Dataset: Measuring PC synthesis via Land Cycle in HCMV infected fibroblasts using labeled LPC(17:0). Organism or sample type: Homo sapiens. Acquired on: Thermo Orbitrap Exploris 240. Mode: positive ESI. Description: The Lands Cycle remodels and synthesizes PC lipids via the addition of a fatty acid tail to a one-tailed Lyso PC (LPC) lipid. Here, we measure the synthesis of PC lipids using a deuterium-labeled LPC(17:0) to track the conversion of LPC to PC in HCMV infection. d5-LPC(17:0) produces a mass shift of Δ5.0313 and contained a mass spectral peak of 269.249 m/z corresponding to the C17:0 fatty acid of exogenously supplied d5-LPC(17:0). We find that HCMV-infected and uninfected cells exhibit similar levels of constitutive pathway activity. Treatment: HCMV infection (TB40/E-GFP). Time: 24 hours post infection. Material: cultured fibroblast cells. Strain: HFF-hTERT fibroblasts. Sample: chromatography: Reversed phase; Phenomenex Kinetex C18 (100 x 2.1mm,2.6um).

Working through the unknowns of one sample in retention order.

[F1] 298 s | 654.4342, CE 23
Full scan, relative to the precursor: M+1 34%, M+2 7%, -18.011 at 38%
184.0734 / 1000 C5H15NO4P+ | 202.0773 / 238 | 242.0200 / 48 | 305.8626 / 49 | 330.1018 / 54 | 390.9199 / 43 | 622.4073 / 479 C31H61NO9P+ (CH4O lost)
-> Best ion formula, uncertain: C32H65NO10P+.

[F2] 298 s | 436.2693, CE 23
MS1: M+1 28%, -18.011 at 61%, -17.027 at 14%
78.0191 / 234 CH4NO3+ | 87.0441 / 309 C4H7O2+ | 105.0648 / 233 | 202.0777 / 1000 C16H10+• | 211.1954 / 243 | 394.1037 / 253
-> Best ion formula, uncertain: C24H38NO6+. This scan alone may not settle the call.

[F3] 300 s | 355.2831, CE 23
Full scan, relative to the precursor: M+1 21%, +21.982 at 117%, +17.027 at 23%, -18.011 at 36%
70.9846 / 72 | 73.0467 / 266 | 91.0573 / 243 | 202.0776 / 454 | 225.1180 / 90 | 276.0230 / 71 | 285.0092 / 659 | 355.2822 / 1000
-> Likely siloxane background ion.

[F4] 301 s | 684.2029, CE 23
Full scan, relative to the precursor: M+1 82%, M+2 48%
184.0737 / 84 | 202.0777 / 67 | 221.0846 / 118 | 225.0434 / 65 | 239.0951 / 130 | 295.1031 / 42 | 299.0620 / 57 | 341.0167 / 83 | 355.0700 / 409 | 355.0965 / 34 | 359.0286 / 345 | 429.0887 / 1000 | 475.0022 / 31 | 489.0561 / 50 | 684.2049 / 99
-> Likely siloxane background ion.

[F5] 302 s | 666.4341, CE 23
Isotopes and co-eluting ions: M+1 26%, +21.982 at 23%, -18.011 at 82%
108.8810 / 37 | 123.9564 / 37 | 166.1560 / 45 | 177.7889 / 42 | 184.0733 / 1000 C5H15NO4P+ | 202.0779 / 188 | 308.0891 / 43 C11H19NO7P+ | 397.0722 / 53 | 634.4078 / 72 C32H61NO9P+ (CH4O lost) | 656.4697 / 40 | 666.4287 / 239 C33H65NO10P+ precursor
-> C33H65NO10P+; most likely C33H64NO10P as [M+H]+. No structure assigned.

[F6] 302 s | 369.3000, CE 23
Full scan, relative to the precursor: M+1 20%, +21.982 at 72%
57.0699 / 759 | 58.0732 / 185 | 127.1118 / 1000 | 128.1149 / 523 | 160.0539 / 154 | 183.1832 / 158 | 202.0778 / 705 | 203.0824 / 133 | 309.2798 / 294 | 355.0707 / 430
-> Best ion formula, uncertain: C22H41O4+.

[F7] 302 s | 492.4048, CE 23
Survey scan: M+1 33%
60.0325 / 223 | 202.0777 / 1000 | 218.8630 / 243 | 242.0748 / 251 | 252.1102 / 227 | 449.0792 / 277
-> Best ion formula, uncertain: C30H54NO4+. This scan alone may not settle the call.

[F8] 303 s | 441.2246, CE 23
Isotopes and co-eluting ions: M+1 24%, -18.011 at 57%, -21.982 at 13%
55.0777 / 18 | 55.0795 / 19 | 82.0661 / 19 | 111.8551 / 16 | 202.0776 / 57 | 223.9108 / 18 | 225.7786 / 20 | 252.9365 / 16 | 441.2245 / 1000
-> Best ion formula, uncertain: C24H34NaO6+. This ion alone may not settle the call.
